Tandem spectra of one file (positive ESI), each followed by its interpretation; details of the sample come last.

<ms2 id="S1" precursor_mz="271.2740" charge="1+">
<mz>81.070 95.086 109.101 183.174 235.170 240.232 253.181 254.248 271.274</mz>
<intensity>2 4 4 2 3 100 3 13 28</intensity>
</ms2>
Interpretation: [M+H]+ of C16H34N2O; a weak lead is N-[3-(methylamino)propyl]dodecanamide, CCCCCCCCCCCC(=O)NCCCNC or something close to it. (p = 0.67). RT = 5.3 min.
Peak formulas, by exact mass: 109.101 C8H13+ (loss of C8H22N2O); 240.232 C15H30NO+ (loss of CH5N); 254.248 C16H32NO+ (loss of NH3); 271.274 C16H35N2O+ (precursor)
Possible structures for C16H34N2O [M+H]+ (probability): N-[3-(methylamino)propyl]dodecanamide, CCCCCCCCCCCC(=O)NCCCNC: 67%; not listed: 33%

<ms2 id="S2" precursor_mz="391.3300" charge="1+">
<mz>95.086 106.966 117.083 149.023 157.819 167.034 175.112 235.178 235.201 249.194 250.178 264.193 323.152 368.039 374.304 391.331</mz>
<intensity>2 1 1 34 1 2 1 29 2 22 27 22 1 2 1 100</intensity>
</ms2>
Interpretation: Tentative composition C22H44N2NaO2+. This ion alone may not settle the call. (p = 0.83). RT = 5.3 min.
Peak formulas, by exact mass: 95.086 C7H11+; 235.178 C12H24N2NaO+ (loss of C10H20O); 249.194 C13H26N2NaO+ (loss of C9H18O); 250.178 C13H25NNaO2+ (loss of C9H19N); 264.193 C14H27NNaO2+ (loss of C8H17N); 374.304 C22H41NNaO2+ (loss of NH3); 391.331 C22H44N2NaO2+ (precursor)

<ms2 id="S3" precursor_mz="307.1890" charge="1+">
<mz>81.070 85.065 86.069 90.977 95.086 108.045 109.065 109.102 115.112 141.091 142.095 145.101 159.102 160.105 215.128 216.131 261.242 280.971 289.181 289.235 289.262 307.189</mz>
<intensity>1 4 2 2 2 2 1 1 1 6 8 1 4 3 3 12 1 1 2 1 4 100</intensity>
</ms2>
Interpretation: By mass alone: 159.102 C8H15O3+, 145.101 C11H13+, 141.091 C8H13O2+, 115.112 C7H15O+, 109.102 C8H13+, 109.065 C7H9O+, 95.086 C7H11+, 85.065 C5H9O+, 81.070 C6H9+. RT = 5.5 min

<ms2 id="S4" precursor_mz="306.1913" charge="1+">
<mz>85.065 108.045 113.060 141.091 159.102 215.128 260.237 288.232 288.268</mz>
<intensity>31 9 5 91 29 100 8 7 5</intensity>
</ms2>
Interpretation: Tentative composition C14H28NO6+. (p = 0.65). RT = 5.5 min.
Peak formulas, by exact mass: 85.065 C5H9O+; 108.045 C6H6NO+ (loss of C8H22O5); 113.060 C6H9O2+ (loss of C8H19NO4); 141.091 C8H13O2+ (loss of C6H15NO4); 159.102 C8H15O3+ (loss of C6H13NO3); 215.128 C11H19O4+ (loss of C3H9NO2)
Possible structures for C14H24O6 [M+NH4]+ (probability): ascr#13, CC(CCCC=CC(=O)O)OC1OC(C)C(O)CC1O: 8%; CCOC(=O)C=CCCCOC1OC(C)C(O)CC1O: 4%; not listed: 88%

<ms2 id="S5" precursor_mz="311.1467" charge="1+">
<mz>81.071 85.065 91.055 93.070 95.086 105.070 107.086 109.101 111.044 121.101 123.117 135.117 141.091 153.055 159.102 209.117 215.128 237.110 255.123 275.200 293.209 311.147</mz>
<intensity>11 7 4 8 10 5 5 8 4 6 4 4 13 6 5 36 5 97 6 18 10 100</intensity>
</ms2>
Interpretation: Tentative composition C14H24NaO6+. The call may need more than this one scan. (p = 0.61). RT = 5.5 min.
Peak formulas, by exact mass: 81.071 C6H9+; 85.065 C5H9O+; 91.055 C7H7+; 93.070 C7H9+; 95.086 C7H11+; 105.070 C8H9+; 107.086 C8H11+; 109.101 C8H13+; 111.044 C6H7O2+; 121.101 C9H13+ (loss of C5H11NaO6); 123.117 C9H15+ (loss of C5H9NaO6); 135.117 C10H15+ (loss of C4H9NaO6); 141.091 C8H13O2+ (loss of C6H11NaO4); 153.055 C8H9O3+ (loss of C6H15NaO3); 159.102 C8H15O3+ (loss of C6H9NaO3); 209.117 C12H17O3+ (loss of C2H7NaO3); 215.128 C11H19O4+ (loss of C3H5NaO2); 237.110 C11H18NaO4+ (loss of C3H6O2); 255.123 C13H19O5+ (loss of CH5NaO); 311.147 C14H24NaO6+ (precursor)

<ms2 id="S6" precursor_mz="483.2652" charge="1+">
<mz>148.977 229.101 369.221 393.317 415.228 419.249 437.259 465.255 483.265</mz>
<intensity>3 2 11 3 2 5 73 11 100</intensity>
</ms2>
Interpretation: Formula candidates: C31H35N2O3+ (score 0.47, explains 71%). RT = 5.5 min

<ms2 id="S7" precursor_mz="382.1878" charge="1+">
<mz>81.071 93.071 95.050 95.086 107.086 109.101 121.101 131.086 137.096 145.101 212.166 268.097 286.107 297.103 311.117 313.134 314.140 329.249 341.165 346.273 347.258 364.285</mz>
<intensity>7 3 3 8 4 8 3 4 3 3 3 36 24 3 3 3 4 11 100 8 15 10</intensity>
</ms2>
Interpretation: By mass alone: 109.101 C8H13+, 95.086 C7H11+. RT = 5.5 min

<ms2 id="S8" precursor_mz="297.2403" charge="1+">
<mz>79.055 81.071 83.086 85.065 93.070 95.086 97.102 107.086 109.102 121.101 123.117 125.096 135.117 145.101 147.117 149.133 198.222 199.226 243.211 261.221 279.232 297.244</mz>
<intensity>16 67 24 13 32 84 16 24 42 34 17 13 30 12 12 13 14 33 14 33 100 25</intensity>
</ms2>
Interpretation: Mass differences fit H2O to 279.232, 2 H2O to 261.221. By mass alone: 97.102 C7H13+, 95.086 C7H11+, 93.070 C7H9+, 85.065 C5H9O+, 83.086 C6H11+, 81.071 C6H9+, 79.055 C6H7+. RT = 5.5 min

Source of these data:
Mass spectrometer: Q Exactive
Preparation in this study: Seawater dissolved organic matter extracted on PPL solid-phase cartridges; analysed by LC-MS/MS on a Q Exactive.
Sample: run type: pooled QC
Dataset: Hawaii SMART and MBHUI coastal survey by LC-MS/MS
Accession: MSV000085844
